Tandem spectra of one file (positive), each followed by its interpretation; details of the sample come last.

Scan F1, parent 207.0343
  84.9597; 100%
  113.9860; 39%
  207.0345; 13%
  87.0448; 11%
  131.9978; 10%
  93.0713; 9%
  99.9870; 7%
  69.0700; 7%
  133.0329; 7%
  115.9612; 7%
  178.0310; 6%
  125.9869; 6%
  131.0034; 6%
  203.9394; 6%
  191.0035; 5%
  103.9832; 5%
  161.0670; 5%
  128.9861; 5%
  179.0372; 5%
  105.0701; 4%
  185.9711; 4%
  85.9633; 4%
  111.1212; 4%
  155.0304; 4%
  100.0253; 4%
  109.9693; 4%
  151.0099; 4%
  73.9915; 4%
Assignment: Low-mass fragments fit 87.0448 C4H7O2+, 69.0700 C5H9+. No confident formula. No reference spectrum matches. Observed at 29.3 min.

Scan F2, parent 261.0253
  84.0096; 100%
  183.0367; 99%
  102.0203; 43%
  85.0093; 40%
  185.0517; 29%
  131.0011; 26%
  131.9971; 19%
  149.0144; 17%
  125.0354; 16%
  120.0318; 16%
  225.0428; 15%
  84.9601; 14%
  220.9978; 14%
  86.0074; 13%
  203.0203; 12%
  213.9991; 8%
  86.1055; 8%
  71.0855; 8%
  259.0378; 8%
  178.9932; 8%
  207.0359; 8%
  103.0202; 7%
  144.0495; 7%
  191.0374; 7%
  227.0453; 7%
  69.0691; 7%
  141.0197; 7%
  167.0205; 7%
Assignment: Low-mass fragments fit 69.0691 C5H9+. No confident formula. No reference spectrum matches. Observed at 29.4 min.

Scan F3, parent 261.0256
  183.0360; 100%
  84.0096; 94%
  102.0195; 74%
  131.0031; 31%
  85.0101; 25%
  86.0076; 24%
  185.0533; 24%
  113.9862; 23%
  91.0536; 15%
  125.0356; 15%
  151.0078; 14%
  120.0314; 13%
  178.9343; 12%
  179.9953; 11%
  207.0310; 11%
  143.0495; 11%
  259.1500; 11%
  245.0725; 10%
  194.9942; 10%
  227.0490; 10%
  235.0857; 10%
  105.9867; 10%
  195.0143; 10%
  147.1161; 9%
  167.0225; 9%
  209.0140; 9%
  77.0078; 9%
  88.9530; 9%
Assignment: Low-mass fragments fit 102.0195 C3H4NO3+. No confident formula. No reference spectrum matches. Observed at 29.5 min.

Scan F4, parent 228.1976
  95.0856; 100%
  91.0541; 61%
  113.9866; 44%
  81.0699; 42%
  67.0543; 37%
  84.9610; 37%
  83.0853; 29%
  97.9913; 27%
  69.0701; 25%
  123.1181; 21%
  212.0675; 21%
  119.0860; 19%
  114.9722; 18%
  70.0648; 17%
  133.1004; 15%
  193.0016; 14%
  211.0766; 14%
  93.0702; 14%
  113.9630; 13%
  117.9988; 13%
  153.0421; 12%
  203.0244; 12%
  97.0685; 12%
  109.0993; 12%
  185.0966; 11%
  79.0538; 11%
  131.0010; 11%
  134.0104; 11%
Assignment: Low-mass fragments fit 123.1181 C9H15+, 95.0856 C7H11+, 81.0699 C6H9+, 69.0701 C5H9+, 67.0543 C5H7+. No confident formula. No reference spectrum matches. Observed at 29.5 min.

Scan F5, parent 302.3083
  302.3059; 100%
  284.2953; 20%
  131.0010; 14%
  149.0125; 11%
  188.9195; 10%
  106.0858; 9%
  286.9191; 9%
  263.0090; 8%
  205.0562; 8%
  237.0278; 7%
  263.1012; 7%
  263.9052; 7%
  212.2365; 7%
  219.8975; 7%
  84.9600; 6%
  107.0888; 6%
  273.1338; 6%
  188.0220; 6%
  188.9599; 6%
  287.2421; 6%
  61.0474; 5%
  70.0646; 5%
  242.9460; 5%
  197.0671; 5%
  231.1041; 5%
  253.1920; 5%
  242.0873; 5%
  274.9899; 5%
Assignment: Low-mass fragments fit 70.0646 C4H8N+. Possible markers: 70.0646 (proline immonium). No confident formula. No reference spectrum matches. Observed at 29.6 min.

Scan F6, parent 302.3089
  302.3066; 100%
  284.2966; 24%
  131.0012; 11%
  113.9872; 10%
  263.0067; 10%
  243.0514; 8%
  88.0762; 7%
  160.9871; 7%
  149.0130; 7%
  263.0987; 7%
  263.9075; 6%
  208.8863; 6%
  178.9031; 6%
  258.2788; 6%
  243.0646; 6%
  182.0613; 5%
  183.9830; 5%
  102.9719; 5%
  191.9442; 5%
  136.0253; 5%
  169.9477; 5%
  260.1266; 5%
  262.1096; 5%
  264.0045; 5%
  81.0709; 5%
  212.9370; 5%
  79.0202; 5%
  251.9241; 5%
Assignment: Low-mass fragments fit 88.0762 C4H10NO+, 81.0709 C6H9+. No confident formula. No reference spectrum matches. Observed at 29.6 min.

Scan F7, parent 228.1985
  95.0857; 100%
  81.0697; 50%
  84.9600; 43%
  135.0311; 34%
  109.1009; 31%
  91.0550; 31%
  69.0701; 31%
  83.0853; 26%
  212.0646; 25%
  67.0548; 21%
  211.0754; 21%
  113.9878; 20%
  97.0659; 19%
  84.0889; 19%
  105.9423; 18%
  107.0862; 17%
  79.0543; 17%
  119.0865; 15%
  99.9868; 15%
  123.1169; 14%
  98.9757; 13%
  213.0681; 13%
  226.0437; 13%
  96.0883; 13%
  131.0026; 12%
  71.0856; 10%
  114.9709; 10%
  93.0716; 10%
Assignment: Low-mass fragments fit 97.0659 C6H9O+. No confident formula. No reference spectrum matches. Observed at 29.7 min.

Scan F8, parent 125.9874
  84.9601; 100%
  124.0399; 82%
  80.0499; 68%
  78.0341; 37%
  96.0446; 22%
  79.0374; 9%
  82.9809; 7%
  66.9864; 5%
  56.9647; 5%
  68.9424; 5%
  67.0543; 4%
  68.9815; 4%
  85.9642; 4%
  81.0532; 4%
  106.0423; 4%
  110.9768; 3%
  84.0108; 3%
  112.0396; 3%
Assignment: No confident formula. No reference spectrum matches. Observed at 29.8 min.

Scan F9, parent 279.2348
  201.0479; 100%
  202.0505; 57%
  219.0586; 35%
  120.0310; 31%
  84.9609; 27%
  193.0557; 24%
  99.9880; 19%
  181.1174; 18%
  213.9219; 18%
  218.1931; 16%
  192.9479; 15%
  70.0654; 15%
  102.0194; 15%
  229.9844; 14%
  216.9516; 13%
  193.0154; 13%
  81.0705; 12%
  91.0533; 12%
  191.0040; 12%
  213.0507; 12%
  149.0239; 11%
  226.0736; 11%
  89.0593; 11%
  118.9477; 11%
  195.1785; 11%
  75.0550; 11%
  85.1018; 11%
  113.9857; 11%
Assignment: Low-mass fragments fit 75.0550 C2H7N2O+, 70.0654 C4H8N+. Possible markers: 70.0654 (proline immonium). No confident formula. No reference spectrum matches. Observed at 29.8 min.

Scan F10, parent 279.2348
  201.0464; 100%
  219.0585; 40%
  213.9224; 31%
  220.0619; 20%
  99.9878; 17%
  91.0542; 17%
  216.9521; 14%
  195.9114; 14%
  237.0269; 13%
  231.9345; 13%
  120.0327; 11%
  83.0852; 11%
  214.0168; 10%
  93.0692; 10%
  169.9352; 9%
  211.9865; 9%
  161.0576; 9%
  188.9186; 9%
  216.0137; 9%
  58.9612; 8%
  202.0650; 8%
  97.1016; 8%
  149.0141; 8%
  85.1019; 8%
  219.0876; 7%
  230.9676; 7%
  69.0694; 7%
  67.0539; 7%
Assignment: Low-mass fragments fit 69.0694 C5H9+, 67.0539 C5H7+. No confident formula. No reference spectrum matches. Observed at 29.8 min.

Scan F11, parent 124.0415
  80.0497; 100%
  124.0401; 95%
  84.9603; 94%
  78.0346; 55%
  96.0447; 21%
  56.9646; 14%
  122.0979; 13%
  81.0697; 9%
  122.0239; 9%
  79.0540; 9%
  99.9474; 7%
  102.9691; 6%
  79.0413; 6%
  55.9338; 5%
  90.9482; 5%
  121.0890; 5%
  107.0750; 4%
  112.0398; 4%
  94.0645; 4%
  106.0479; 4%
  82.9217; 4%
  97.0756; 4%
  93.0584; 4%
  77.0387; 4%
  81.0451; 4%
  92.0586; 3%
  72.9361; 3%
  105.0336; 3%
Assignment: Likely formula C6H5NO2 ([M+H]+, ion C6H6NO2+). Observed at 30.0 min.
Structure candidates for C6H5NO2 [M+H]+, most likely first: nicotinic acid, O=C(O)c1cccnc1 26%; Isonicotinic acid, O=C(O)c1ccncc1 4%; something else 70%
Peak formulas, by exact mass: 78.0346 = C5H4N+ (loss of CH2O2); 80.0497 = C5H6N+ (loss of CO2); 96.0447 = C5H6NO+ (loss of CO); 124.0401 = C6H6NO2+ precursor

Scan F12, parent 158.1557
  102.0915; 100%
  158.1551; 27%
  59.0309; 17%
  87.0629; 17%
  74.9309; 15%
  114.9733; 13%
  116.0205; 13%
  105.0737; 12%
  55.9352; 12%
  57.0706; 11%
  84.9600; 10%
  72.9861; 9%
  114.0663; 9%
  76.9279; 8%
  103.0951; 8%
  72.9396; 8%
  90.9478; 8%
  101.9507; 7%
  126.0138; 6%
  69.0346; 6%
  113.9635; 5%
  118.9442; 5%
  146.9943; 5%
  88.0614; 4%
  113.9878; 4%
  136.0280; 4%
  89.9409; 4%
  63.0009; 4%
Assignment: Low-mass fragments fit 57.0706 C4H9+. No confident formula. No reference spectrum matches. Observed at 30.4 min.

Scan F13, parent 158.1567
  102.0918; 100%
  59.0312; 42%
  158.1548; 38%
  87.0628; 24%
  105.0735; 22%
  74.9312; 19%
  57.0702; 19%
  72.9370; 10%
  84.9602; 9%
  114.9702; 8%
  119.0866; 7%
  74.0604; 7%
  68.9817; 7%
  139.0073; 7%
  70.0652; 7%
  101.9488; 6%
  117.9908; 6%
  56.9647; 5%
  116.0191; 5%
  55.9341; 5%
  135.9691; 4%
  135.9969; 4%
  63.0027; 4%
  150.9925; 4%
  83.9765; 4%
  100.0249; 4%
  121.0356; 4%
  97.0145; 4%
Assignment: No confident formula. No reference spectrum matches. Observed at 30.4 min.

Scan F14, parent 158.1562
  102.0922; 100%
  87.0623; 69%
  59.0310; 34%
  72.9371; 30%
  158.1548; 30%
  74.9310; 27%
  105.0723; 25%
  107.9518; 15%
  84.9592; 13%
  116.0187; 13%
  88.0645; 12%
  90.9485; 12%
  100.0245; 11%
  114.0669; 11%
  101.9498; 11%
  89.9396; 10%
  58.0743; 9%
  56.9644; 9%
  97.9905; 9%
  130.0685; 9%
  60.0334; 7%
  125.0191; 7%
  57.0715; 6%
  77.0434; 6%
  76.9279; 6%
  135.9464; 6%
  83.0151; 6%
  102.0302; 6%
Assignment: Low-mass fragments fit 102.0922 C5H12NO+. No confident formula. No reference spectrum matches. Observed at 30.4 min.

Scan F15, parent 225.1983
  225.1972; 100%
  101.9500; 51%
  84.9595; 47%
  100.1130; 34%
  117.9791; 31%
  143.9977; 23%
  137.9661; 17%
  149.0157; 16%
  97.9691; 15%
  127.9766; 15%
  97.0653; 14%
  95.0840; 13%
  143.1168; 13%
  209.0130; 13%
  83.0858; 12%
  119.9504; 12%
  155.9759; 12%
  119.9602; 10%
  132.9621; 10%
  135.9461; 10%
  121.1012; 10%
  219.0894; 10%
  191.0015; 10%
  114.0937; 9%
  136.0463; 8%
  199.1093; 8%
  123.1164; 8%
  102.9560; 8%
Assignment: Low-mass fragments fit 100.1130 C6H14N+, 97.0653 C6H9O+, 83.0858 C6H11+. No confident formula. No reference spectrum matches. Observed at 30.8 min.

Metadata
MS platform: maXis
Run type: blank
Data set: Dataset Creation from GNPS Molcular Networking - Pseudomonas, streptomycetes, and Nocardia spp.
